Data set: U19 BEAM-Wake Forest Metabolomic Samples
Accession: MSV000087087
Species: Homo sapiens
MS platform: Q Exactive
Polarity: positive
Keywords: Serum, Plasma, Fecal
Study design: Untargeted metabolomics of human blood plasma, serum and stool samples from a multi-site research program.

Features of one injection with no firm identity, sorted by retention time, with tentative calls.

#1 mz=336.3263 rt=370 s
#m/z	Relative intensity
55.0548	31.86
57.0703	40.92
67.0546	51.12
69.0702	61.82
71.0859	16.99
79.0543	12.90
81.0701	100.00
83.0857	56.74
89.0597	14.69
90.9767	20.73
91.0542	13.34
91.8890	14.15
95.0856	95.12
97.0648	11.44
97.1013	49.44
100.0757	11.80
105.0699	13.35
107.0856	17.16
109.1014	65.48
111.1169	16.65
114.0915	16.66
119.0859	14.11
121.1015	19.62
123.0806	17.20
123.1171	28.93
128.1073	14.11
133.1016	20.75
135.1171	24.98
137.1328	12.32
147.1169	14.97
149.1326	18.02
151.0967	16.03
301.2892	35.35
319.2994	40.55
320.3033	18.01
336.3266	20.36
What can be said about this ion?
Tentatively the lipid FA 22:2 amide (C22H41NO, [M+H]+). Estimated probability 0.91.
Fragment ions: 336.3266 C22H42NO+ (precursor); 319.2994 C22H39O+ (loss of NH3); 301.2892 C22H37+ (loss of H2O + NH3); 149.1326 C11H17+; 147.1169 C11H15+; 137.1328 C10H17+; 135.1171 C10H15+; 133.1016 C10H13+; 128.1073 C7H14NO+; 123.1171 C9H15+; 123.0806 C8H11O+; 121.1015 C9H13+; 119.0859 C9H11+; 114.0915 C6H12NO+; 111.1169 C8H15+; 109.1014 C8H13+; 107.0856 C8H11+; 105.0699 C8H9+; 100.0757 C5H10NO+; 97.1013 C7H13+; 97.0648 C6H9O+; 95.0856 C7H11+; 91.0542 C7H7+; 83.0857 C6H11+; 81.0701 C6H9+; 79.0543 C6H7+; 71.0859 C5H11+; 69.0702 C5H9+; 67.0546 C5H7+; 57.0703 C4H9+; 55.0548 C4H7+

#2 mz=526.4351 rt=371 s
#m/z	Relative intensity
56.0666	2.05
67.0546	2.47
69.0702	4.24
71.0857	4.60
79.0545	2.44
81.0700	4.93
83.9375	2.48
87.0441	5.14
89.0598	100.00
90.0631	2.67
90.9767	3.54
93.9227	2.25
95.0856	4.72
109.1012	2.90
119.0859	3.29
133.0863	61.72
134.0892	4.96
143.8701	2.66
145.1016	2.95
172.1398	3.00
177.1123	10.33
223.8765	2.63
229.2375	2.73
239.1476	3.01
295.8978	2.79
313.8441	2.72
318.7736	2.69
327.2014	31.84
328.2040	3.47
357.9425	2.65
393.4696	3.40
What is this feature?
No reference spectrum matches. Formula: undetermined. Small ions: 133.0863 C6H13O3+, 89.0598 C4H9O2+, 87.0441 C4H7O2+. Possible markers: 133.0863 (polyethylene glycol unit), 89.0598 (polyethylene glycol unit).

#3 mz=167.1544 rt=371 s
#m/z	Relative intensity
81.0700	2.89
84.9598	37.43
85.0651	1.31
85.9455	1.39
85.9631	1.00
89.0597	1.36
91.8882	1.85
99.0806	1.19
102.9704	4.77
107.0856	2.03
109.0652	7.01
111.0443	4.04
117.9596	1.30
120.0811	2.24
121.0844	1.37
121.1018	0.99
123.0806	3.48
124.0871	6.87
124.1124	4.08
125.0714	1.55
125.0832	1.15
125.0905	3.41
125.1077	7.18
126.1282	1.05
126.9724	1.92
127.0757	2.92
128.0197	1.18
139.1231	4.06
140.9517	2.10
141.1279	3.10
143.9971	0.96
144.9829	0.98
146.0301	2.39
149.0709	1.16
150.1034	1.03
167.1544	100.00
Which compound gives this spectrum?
Best ion formula, uncertain: C10H19N2+. This spectrum alone may not be enough to confirm it.

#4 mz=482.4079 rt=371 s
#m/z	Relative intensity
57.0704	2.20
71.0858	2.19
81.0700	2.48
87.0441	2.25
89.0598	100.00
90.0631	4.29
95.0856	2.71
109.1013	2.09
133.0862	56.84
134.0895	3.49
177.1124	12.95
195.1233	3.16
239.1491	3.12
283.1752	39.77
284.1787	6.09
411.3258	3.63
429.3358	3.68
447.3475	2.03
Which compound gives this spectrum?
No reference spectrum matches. Formula: undetermined. Small ions: 133.0862 C6H13O3+, 89.0598 C4H9O2+. Possible markers: 133.0862 (polyethylene glycol unit), 89.0598 (polyethylene glycol unit).

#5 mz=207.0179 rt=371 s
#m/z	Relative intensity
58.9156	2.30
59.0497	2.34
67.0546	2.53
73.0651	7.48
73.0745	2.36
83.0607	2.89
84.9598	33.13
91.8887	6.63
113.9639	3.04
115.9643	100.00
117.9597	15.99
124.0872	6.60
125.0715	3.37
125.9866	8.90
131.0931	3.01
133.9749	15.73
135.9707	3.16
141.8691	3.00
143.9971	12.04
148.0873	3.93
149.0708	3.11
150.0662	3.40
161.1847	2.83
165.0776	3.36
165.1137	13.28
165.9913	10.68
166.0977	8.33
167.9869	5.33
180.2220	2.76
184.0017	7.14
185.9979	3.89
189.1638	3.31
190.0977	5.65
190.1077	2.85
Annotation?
Reads as inorganic or metal-containing ion. A better scan would help confirm this. Estimated probability 0.78.

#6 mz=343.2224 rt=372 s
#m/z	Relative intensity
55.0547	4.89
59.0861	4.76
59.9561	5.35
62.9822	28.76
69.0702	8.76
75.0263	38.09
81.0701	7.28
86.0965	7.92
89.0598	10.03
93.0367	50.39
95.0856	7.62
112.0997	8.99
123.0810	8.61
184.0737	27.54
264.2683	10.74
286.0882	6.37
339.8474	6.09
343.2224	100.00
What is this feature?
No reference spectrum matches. Formula: undetermined. Small ions: 123.0810 C8H11O+, 95.0856 C7H11+, 89.0598 C4H9O2+, 86.0965 C5H12N+, 81.0701 C6H9+, 69.0702 C5H9+, 59.0861 C4H11+, 55.0547 C4H7+. Possible markers: 89.0598 (polyethylene glycol unit).

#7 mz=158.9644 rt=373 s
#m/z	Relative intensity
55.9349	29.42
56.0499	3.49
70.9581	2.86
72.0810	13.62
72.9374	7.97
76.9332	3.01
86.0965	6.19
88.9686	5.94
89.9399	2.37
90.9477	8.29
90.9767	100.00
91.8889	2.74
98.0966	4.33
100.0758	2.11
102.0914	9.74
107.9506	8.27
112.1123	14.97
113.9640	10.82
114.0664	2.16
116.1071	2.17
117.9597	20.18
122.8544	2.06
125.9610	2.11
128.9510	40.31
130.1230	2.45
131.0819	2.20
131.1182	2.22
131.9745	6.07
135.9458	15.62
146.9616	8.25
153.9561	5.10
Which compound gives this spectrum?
Reads as inorganic or metal-containing ion. Estimated probability 0.80.

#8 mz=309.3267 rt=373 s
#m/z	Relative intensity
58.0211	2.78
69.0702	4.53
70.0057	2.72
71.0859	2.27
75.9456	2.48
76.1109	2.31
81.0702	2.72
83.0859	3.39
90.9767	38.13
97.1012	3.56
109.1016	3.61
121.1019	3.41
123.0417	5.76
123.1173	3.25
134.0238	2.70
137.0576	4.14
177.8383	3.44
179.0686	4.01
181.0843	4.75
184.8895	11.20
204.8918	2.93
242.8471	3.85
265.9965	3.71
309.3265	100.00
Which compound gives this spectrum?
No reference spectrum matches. Formula: undetermined. Small ions: 123.1173 C9H15+, 109.1016 C8H13+, 97.1012 C7H13+, 83.0859 C6H11+, 81.0702 C6H9+, 71.0859 C5H11+, 69.0702 C5H9+.

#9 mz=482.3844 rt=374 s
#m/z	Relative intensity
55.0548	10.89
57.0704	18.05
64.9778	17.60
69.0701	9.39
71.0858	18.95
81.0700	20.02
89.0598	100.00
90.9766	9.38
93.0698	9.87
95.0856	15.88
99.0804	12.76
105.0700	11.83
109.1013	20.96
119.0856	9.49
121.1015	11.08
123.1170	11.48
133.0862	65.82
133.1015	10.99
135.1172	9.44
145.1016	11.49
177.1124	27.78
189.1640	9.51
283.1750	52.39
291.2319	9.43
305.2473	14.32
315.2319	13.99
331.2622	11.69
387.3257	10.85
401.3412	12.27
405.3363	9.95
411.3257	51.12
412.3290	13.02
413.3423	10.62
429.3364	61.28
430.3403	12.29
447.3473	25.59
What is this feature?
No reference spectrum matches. Formula: undetermined. Mass differences fit H2O + NH3 to 447.3473. Small ions: 145.1016 C11H13+, 135.1172 C10H15+, 133.1015 C10H13+, 133.0862 C6H13O3+, 123.1170 C9H15+, 121.1015 C9H13+, 119.0856 C9H11+, 109.1013 C8H13+, 105.0700 C8H9+, 99.0804 C6H11O+, 95.0856 C7H11+, 93.0698 C7H9+, 89.0598 C4H9O2+, 81.0700 C6H9+, 71.0858 C5H11+, 69.0701 C5H9+, 57.0704 C4H9+, 55.0548 C4H7+. Possible markers: 133.0862 (polyethylene glycol unit), 89.0598 (polyethylene glycol unit).

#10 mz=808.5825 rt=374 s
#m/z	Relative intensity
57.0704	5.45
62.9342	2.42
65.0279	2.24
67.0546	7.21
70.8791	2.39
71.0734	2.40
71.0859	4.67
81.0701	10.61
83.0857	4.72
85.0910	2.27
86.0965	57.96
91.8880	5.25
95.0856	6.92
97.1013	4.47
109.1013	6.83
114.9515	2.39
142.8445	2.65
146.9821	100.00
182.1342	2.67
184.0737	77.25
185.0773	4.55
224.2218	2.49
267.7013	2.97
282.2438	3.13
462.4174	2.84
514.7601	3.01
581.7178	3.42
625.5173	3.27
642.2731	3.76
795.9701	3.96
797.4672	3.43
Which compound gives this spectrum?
Best ion formula, uncertain: C44H84NNaO8P+. Estimated probability 0.52.
Fragment ions: 146.9821 C2H5NaO4P+; 109.1013 C8H13+; 97.1013 C7H13+; 95.0856 C7H11+; 86.0965 C5H12N+; 83.0857 C6H11+; 81.0701 C6H9+; 71.0859 C5H11+; 67.0546 C5H7+; 57.0704 C4H9+

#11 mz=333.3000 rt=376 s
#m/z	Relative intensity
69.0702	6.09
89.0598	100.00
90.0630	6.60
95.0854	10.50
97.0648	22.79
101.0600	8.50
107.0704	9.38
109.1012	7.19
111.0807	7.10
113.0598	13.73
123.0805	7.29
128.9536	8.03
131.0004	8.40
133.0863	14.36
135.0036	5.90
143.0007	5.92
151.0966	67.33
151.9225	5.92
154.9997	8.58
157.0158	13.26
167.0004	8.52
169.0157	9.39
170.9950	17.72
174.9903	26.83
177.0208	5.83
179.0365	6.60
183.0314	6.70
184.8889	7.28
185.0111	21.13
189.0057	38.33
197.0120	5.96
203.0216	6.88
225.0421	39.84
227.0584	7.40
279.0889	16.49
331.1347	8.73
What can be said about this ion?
[M+H]+ of C19H40O4; a weak lead is 2-[2-(2-tridecoxyethoxy)ethoxy]ethanol, CCCCCCCCCCCCCOCCOCCOCCO or something close to it. Estimated probability 0.61.
Fragment ions: 151.0966 C6H15O4+; 123.0805 C8H11O+; 113.0598 C6H9O2+; 111.0807 C7H11O+; 109.1012 C8H13+; 107.0704 C4H11O3+; 101.0600 C5H9O2+; 97.0648 C6H9O+; 95.0854 C7H11+; 69.0702 C5H9+
Ranked candidates for C19H40O4 [M+H]+: 2-[2-(2-tridecoxyethoxy)ethoxy]ethanol, CCCCCCCCCCCCCOCCOCCOCCO: 0.61; none of these: 0.39

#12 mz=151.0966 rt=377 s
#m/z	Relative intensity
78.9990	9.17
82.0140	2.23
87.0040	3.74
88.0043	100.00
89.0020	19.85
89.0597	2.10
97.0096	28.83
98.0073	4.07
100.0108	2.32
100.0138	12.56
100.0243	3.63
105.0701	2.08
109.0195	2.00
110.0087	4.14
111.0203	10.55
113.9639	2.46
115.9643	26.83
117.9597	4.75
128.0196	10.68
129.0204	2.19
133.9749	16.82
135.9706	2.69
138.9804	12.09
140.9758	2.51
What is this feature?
Best ion formula, uncertain: C6H15O4+. May be an in-source fragment. Much of the strong signal is not assigned to this ion.

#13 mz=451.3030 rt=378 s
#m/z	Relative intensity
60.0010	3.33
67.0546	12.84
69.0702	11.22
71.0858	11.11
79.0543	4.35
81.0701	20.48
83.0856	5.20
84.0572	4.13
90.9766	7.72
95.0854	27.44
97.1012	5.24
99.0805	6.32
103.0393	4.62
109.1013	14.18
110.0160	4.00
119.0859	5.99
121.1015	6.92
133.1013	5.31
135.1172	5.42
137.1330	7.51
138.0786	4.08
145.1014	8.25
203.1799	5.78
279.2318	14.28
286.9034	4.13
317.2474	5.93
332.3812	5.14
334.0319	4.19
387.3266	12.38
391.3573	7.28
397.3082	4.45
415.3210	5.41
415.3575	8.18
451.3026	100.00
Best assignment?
Best ion formula, uncertain: C24H44NaO6+. Estimated probability 0.54.
Fragment ions: 451.3026 C24H44NaO6+ (precursor); 317.2474 C21H33O2+; 279.2318 C18H31O2+; 203.1799 C15H23+; 145.1014 C11H13+; 137.1330 C10H17+; 135.1172 C10H15+; 133.1013 C10H13+; 121.1015 C9H13+; 119.0859 C9H11+; 109.1013 C8H13+; 103.0393 C4H7O3+; 99.0805 C6H11O+; 97.1012 C7H13+; 95.0854 C7H11+; 83.0856 C6H11+; 81.0701 C6H9+; 79.0543 C6H7+; 71.0858 C5H11+; 69.0702 C5H9+; 67.0546 C5H7+

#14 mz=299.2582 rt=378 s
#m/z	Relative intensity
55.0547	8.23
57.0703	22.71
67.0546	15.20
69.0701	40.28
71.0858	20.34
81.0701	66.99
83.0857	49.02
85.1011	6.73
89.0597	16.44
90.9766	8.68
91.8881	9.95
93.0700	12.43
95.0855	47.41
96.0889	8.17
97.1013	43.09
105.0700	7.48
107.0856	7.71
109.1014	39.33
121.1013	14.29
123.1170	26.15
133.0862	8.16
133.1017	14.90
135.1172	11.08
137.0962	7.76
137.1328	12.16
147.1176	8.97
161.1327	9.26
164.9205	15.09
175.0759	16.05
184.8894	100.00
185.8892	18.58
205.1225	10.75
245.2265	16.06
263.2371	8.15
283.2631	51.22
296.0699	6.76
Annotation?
The ion is C18H35O3+. Estimated probability 1.00.
Fragment ions: 263.2371 C18H31O+ (loss of 2 H2O); 245.2265 C18H29+ (loss of 3 H2O); 161.1327 C12H17+; 147.1176 C11H15+; 137.1328 C10H17+; 137.0962 C9H13O+; 135.1172 C10H15+; 133.1017 C10H13+; 123.1170 C9H15+; 121.1013 C9H13+; 109.1014 C8H13+; 107.0856 C8H11+; 105.0700 C8H9+; 97.1013 C7H13+; 95.0855 C7H11+; 93.0700 C7H9+; 85.1011 C6H13+; 83.0857 C6H11+; 81.0701 C6H9+; 71.0858 C5H11+; 69.0701 C5H9+; 67.0546 C5H7+; 57.0703 C4H9+; 55.0547 C4H7+

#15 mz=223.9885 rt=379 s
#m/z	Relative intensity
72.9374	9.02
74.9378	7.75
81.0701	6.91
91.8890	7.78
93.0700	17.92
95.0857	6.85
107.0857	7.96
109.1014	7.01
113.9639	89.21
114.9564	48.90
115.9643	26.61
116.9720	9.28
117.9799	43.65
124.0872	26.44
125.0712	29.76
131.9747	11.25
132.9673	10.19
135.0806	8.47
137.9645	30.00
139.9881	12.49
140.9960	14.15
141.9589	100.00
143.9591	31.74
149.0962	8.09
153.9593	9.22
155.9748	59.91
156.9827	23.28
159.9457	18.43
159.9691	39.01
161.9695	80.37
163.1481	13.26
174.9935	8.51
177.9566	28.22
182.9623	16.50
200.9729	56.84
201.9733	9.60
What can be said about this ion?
Reads as inorganic or metal-containing ion. Estimated probability 0.80.

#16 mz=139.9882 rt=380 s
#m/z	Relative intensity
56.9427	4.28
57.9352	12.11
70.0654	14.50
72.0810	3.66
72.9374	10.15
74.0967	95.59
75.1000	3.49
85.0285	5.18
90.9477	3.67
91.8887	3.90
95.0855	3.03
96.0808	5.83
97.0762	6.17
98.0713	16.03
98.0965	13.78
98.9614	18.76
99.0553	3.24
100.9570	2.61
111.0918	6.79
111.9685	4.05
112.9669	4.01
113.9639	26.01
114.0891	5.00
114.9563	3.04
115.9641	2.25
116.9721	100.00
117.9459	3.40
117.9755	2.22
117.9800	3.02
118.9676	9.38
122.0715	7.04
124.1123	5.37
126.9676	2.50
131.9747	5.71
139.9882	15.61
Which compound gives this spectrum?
Reads as inorganic or metal-containing ion. A better scan would help confirm this. Estimated probability 0.78.
